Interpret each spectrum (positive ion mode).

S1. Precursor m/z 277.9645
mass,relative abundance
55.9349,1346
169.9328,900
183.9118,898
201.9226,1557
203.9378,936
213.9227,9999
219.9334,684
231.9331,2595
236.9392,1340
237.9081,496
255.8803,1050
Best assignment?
Reads as inorganic or metal-containing ion. tR 251 s.

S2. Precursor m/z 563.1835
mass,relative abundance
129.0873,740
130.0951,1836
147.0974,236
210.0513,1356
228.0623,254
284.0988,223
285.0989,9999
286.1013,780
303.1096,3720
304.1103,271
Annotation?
Candidate ion formulas, none certain: C21H31N4O14+, score 0.09. tR 222 s.

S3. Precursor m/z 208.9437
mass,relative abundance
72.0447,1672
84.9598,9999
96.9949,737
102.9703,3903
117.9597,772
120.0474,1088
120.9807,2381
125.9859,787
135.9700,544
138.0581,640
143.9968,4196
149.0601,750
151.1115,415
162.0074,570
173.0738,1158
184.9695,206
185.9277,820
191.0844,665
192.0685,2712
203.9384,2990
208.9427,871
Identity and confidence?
Reads as inorganic or metal-containing ion. A better scan would help confirm this. tR 265 s.

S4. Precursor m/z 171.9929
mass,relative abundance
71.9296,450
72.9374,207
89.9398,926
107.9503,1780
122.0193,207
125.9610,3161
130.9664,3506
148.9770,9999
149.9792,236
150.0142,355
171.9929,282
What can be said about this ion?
Reads as inorganic or metal-containing ion. tR 233 s.

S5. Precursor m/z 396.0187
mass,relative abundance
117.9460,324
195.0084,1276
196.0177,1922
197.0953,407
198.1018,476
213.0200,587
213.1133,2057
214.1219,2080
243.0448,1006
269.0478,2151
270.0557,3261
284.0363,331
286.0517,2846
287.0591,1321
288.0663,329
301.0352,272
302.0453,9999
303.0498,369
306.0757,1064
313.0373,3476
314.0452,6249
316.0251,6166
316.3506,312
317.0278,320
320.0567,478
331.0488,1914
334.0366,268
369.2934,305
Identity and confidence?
No confident match or formula. tR 222 s.

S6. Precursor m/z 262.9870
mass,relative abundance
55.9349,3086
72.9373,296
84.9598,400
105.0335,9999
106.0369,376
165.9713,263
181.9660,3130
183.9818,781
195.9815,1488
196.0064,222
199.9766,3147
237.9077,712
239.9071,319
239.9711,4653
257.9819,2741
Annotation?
Reads as inorganic or metal-containing ion. tR 262 s.

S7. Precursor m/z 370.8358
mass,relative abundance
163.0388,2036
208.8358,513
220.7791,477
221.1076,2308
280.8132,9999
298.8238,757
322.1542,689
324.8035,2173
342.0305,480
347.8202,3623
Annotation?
Reads as inorganic or metal-containing ion. tR 264 s.

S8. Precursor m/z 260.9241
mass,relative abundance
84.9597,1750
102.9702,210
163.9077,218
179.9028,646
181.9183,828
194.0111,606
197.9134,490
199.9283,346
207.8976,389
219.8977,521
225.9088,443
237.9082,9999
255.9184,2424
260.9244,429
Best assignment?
Reads as inorganic or metal-containing ion. tR 256 s.

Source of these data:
Species: Homo sapiens
Instrument: Q Exactive
Preparation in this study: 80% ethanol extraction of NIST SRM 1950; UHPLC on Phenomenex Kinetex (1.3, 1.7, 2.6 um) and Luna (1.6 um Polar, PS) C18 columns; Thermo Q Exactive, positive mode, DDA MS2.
Material: serum (NIST SRM 1950)
Extract: 80% ethanol
Dose: dilution factor 5
Method: Luna 1.6 um C18 PS
Study: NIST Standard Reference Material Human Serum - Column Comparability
Tags: GNPS, NIST, Serum, Chromatography
